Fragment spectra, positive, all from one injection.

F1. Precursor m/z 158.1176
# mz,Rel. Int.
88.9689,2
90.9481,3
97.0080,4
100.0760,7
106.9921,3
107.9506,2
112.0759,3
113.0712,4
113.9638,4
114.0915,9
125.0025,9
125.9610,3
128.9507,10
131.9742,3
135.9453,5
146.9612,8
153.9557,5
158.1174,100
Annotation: The ion is C8H16NO2+. This scan alone may not settle the call. Retention 0.6 min.

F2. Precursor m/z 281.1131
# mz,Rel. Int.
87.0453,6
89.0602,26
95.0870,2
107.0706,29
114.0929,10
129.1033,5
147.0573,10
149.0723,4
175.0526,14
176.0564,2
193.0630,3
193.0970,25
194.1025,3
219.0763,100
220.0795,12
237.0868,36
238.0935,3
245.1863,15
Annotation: Best ion formula, uncertain: C13H17N2O5+. This scan alone may not settle the call. Retention 0.3 min.
Annotated peaks: 237.0868 = C11H13N2O4+ (C2H4O lost); 219.0763 = C11H11N2O3+ (C2H6O2 lost); 193.0970 = C10H13N2O2+ (C3H4O3 lost); 129.1033 = C6H13N2O+; 107.0706 = C4H11O3+; 89.0602 = C4H9O2+; 87.0453 = C4H7O2+
Possible structures for C13H18N2O6 [M+H-H2O]+ (probability): Cc1ccc(NC(=O)OCCO)cc1NC(=O)OCCO: 21%; something else: 79%

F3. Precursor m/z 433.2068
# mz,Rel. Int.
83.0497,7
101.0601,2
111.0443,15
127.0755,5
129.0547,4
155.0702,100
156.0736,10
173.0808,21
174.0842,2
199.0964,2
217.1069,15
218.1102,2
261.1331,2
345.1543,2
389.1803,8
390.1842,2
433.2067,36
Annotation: Tentatively 1,4,7,14,17,20-hexaoxacyclohexacosane-8,13,21,26-tetrone, O=C1CCCCC(=O)OCCOCCOC(=O)CCCCC(=O)OCCOCCO1 (C20H32O10, [M+H]+). Retention 0.2 min.
Annotated peaks: 433.2067 = C20H33O10+ precursor; 389.1803 = C18H29O9+ (C2H4O lost); 217.1069 = C10H17O5+; 129.0547 = C6H9O3+; 127.0755 = C7H11O2+; 111.0443 = C6H7O2+; 83.0497 = C5H7O+
Possible structures for C20H32O10 [M+H]+ (probability): 1,4,7,14,17,20-hexaoxacyclohexacosane-8,13,21,26-tetrone, O=C1CCCCC(=O)OCCOCCOC(=O)CCCCC(=O)OCCOCCO1: 67%; something else: 33%

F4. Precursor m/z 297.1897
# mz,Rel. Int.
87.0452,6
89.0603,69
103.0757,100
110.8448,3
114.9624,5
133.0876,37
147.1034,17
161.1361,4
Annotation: [M+H]+ of C13H28O7; a weak lead is hexaethylene glycol monomethyl ether, COCCOCCOCCOCCOCCOCCO or something close to it. Class: Organooxygen compounds. Retention 0.1 min.
Annotated peaks: 103.0757 = C5H11O2+; 89.0603 = C4H9O2+; 87.0452 = C4H7O2+
Possible structures for C13H28O7 [M+H]+ (probability): hexaethylene glycol monomethyl ether, COCCOCCOCCOCCOCCOCCO: 44%; something else: 56%

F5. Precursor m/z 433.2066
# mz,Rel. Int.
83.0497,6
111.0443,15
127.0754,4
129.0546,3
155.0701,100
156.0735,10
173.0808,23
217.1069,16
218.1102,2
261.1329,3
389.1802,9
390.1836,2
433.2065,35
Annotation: Tentatively 1,4,7,14,17,20-hexaoxacyclohexacosane-8,13,21,26-tetrone, O=C1CCCCC(=O)OCCOCCOC(=O)CCCCC(=O)OCCOCCO1 (C20H32O10, [M+H]+). Retention 0.1 min.
Annotated peaks: 433.2065 = C20H33O10+ precursor; 389.1802 = C18H29O9+ (C2H4O lost); 217.1069 = C10H17O5+; 127.0754 = C7H11O2+; 111.0443 = C6H7O2+; 83.0497 = C5H7O+
Possible structures for C20H32O10 [M+H]+ (probability): 1,4,7,14,17,20-hexaoxacyclohexacosane-8,13,21,26-tetrone, O=C1CCCCC(=O)OCCOCCOC(=O)CCCCC(=O)OCCOCCO1: 67%; something else: 33%

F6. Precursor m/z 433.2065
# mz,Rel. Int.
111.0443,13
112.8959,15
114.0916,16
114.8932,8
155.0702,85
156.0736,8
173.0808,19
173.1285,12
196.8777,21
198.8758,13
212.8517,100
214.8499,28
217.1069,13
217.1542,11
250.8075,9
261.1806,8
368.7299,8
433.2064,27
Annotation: Best ion formula, uncertain: C20H33O10+. This scan alone may not settle the call. Much of the strong signal is not assigned to this ion. Retention 0.3 min.

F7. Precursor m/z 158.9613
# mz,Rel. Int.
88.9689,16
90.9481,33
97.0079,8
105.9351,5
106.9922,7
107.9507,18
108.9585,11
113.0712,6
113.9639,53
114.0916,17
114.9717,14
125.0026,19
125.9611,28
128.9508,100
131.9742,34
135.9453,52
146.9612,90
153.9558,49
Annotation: Likely inorganic or metal-containing ion. Retention 0.3 min.

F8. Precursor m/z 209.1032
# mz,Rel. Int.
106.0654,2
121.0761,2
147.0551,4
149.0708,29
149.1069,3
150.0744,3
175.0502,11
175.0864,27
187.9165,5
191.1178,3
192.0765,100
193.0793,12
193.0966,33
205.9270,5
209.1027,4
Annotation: Likely formula C9H12N4O2 ([M+H]+, ion C9H13N4O2+). Retention 0.7 min.
Annotated peaks: 209.1027 = C9H13N4O2+ precursor; 192.0765 = C9H10N3O2+ (NH3 lost); 149.0708 = C8H9N2O+ (CH4N2O lost); 147.0551 = C8H7N2O+ (CH6N2O lost)
Possible structures for C9H12N4O2 [M+H]+ (probability): [3-(carbamoylamino)-4-methylphenyl]urea, Cc1ccc(NC(N)=O)cc1NC(N)=O: 41%; [3-(carbamoylamino)-2-methylphenyl]urea, Cc1c(NC(N)=O)cccc1NC(N)=O: 3%; something else: 56%

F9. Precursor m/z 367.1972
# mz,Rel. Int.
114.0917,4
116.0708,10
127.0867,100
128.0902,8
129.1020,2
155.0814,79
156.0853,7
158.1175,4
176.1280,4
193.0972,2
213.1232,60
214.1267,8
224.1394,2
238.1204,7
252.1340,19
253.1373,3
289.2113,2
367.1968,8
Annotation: [M+H]+ of C17H26N4O5; probably NCC(=O)N1CCCC1C(=O)N1CCCC1C(=O)N1CCCC1C(=O)O or a near isomer. Class: Polypeptides. Retention 0.6 min.
Annotated peaks: 367.1968 = C17H27N4O5+ precursor; 252.1340 = C12H18N3O3+; 213.1232 = C10H17N2O3+; 176.1280 = C8H18NO3+; 127.0867 = C6H11N2O+; 116.0708 = C5H10NO2+
Possible structures for C17H26N4O5 [M+H]+ (probability): NCC(=O)N1CCCC1C(=O)N1CCCC1C(=O)N1CCCC1C(=O)O: 74%; something else: 26%

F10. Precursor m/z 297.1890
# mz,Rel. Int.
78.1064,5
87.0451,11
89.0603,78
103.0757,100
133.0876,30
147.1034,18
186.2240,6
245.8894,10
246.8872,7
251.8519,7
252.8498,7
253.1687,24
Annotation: Likely formula C13H28O7 ([M+H]+, ion C13H29O7+). This scan alone may not settle the call. Retention 0.3 min.
Annotated peaks: 103.0757 = C5H11O2+; 89.0603 = C4H9O2+; 87.0451 = C4H7O2+
Possible structures for C13H28O7 [M+H]+ (probability): hexaethylene glycol monomethyl ether, COCCOCCOCCOCCOCCOCCO: 38%; something else: 62%

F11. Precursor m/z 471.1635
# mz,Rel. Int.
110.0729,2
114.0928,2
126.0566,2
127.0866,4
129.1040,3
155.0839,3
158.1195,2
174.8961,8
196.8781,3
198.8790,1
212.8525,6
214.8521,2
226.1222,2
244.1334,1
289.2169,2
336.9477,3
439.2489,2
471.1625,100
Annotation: No annotation. Retention 0.4 min.

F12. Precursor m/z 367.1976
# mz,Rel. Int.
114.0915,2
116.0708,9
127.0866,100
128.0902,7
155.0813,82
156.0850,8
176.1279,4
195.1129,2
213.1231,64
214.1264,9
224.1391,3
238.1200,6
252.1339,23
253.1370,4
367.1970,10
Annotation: [M+H]+ of C17H26N4O5; probably NCC(=O)N1CCCC1C(=O)N1CCCC1C(=O)N1CCCC1C(=O)O or a near isomer. Retention 0.5 min.
Annotated peaks: 367.1970 = C17H27N4O5+ precursor; 252.1339 = C12H18N3O3+; 238.1200 = C11H16N3O3+; 213.1231 = C10H17N2O3+; 127.0866 = C6H11N2O+; 116.0708 = C5H10NO2+
Possible structures for C17H26N4O5 [M+H]+ (probability): NCC(=O)N1CCCC1C(=O)N1CCCC1C(=O)N1CCCC1C(=O)O: 74%; something else: 26%

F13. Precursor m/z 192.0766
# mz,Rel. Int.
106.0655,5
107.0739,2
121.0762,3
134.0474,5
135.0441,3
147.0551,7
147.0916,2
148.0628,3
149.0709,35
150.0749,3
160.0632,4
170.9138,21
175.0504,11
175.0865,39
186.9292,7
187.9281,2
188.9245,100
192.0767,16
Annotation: Best ion formula, uncertain: C9H10N3O2+. Much of the strong signal is not assigned to this ion. Retention 0.6 min.

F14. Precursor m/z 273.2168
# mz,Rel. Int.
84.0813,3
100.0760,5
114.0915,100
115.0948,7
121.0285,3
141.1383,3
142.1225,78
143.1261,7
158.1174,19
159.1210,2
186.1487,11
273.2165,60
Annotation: Formula candidates: C14H29N2O3+ (70% of fragment height). Retention 0.4 min.

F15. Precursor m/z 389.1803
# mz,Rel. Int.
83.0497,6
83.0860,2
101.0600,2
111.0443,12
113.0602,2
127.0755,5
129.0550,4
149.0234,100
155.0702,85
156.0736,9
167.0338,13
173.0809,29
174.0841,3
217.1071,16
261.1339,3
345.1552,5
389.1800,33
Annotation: Tentatively 1,4,7,14,17-pentaoxacyclotricosane-8,13,18,23-tetrone, O=C1CCCCC(=O)OCCOC(=O)CCCCC(=O)OCCOCCO1 (C18H28O9, [M+H]+). Retention 0.2 min.
Annotated peaks: 389.1800 = C18H29O9+ precursor; 345.1552 = C16H25O8+ (C2H4O lost); 217.1071 = C10H17O5+; 167.0338 = C8H7O4+; 149.0234 = C8H5O3+; 129.0550 = C6H9O3+; 127.0755 = C7H11O2+; 111.0443 = C6H7O2+; 83.0497 = C5H7O+
Possible structures for C18H28O9 [M+H]+ (probability): 1,4,7,14,17-pentaoxacyclotricosane-8,13,18,23-tetrone, O=C1CCCCC(=O)OCCOC(=O)CCCCC(=O)OCCOCCO1: 65%; something else: 35%

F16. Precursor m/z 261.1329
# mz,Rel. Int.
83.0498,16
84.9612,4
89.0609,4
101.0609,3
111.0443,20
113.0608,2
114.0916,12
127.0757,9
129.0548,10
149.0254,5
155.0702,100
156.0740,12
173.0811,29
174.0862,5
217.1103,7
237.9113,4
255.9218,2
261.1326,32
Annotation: Reads as magnesium adduct ion (MgC12H19N3O2+). Retention 0.2 min.

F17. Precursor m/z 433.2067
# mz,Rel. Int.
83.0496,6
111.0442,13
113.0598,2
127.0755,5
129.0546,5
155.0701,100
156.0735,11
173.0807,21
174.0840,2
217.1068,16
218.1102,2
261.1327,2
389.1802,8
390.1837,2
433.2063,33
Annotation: Tentatively 1,4,7,14,17,20-hexaoxacyclohexacosane-8,13,21,26-tetrone, O=C1CCCCC(=O)OCCOCCOC(=O)CCCCC(=O)OCCOCCO1 (C20H32O10, [M+H]+). Retention 0.4 min.
Annotated peaks: 433.2063 = C20H33O10+ precursor; 389.1802 = C18H29O9+ (C2H4O lost); 217.1068 = C10H17O5+; 129.0546 = C6H9O3+; 127.0755 = C7H11O2+; 111.0442 = C6H7O2+; 83.0496 = C5H7O+
Possible structures for C20H32O10 [M+H]+ (probability): 1,4,7,14,17,20-hexaoxacyclohexacosane-8,13,21,26-tetrone, O=C1CCCCC(=O)OCCOCCOC(=O)CCCCC(=O)OCCOCCO1: 67%; something else: 33%

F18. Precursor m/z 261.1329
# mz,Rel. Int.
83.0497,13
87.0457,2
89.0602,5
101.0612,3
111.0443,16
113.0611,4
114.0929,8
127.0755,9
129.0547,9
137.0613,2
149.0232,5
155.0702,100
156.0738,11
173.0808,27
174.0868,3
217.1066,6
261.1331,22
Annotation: Reads as magnesium adduct ion (MgC12H19N3O2+). Retention 0.1 min.

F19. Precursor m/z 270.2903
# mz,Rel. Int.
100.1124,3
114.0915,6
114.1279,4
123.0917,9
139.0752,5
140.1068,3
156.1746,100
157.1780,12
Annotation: Best ion formula, uncertain: C16H36N3+. Retention 0.7 min.
Annotated peaks: 156.1746 = C10H22N+; 114.1279 = C7H16N+

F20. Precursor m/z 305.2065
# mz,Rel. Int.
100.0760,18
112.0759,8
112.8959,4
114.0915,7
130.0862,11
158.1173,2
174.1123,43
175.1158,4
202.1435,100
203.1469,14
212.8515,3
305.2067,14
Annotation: Formula candidates: C14H29N2O5+ (71% of fragment height). The first would be C14H28N2O5 as [M+H]+. Under C14H29N2O5+: peaks explained: 202.1435 C10H20NO3+, 174.1123 C8H16NO3+, 130.0862 C6H12NO2+, 114.0915 C6H12NO+, 112.0759 C6H10NO+, 100.0760 C5H10NO+. Retention 0.3 min.

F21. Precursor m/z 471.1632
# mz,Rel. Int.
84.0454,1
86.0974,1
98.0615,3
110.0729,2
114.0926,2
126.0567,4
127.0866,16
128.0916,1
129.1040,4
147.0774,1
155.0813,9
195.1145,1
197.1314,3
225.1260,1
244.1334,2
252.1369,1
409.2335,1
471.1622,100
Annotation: Small ions: 114.0926 C6H12NO+, 86.0974 C5H12N+, 84.0454 C4H6NO+. Retention 0.6 min.

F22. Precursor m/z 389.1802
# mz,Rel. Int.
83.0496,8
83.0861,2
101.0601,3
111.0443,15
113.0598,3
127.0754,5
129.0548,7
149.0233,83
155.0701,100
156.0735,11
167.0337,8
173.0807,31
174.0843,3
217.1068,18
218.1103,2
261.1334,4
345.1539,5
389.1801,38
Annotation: Tentatively 1,4,7,14,17-pentaoxacyclotricosane-8,13,18,23-tetrone, O=C1CCCCC(=O)OCCOC(=O)CCCCC(=O)OCCOCCO1 (C18H28O9, [M+H]+). Retention 0.0 min.
Annotated peaks: 389.1801 = C18H29O9+ precursor; 345.1539 = C16H25O8+ (C2H4O lost); 217.1068 = C10H17O5+; 167.0337 = C8H7O4+; 149.0233 = C8H5O3+; 129.0548 = C6H9O3+; 127.0754 = C7H11O2+; 111.0443 = C6H7O2+; 83.0496 = C5H7O+
Possible structures for C18H28O9 [M+H]+ (probability): 1,4,7,14,17-pentaoxacyclotricosane-8,13,18,23-tetrone, O=C1CCCCC(=O)OCCOC(=O)CCCCC(=O)OCCOCCO1: 65%; something else: 35%

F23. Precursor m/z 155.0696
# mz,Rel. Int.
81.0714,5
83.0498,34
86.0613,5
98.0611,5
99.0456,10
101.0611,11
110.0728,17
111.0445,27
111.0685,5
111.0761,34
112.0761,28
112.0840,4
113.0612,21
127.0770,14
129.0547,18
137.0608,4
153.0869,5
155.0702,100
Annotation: The ion is C8H11O3+. This scan alone may not settle the call. Retention 0.1 min.

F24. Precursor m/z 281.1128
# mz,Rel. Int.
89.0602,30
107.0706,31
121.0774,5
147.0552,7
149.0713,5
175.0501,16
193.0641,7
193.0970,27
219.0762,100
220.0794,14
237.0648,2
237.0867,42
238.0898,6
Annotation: Formula candidates: C13H17N2O5+ (81% of fragment height). The first would be C13H16N2O5 as [M+H]+. Under C13H17N2O5+: fragments: 237.0867 C11H13N2O4+, 219.0762 C11H11N2O3+, 193.0970 C10H13N2O2+, 175.0501 C9H7N2O2+, 149.0713 C8H9N2O+, 147.0552 C8H7N2O+, 107.0706 C4H11O3+, 89.0602 C4H9O2+. Retention 0.2 min.

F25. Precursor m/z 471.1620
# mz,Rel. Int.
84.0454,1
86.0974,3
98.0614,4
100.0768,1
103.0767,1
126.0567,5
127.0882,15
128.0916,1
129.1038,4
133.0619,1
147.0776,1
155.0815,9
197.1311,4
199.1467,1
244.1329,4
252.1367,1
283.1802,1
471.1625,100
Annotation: Small ions: 103.0767 C5H11O2+, 100.0768 C5H10NO+, 86.0974 C5H12N+, 84.0454 C4H6NO+. Retention 0.7 min.

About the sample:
Source: Homo sapiens
Acquired on: Q Exactive
Preparation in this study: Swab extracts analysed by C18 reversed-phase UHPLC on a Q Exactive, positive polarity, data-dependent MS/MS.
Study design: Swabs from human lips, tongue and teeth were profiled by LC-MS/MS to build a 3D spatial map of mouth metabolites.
Material: mouth swab
Method: C18 RP-UHPLC, Q Exactive, positive mode
Project: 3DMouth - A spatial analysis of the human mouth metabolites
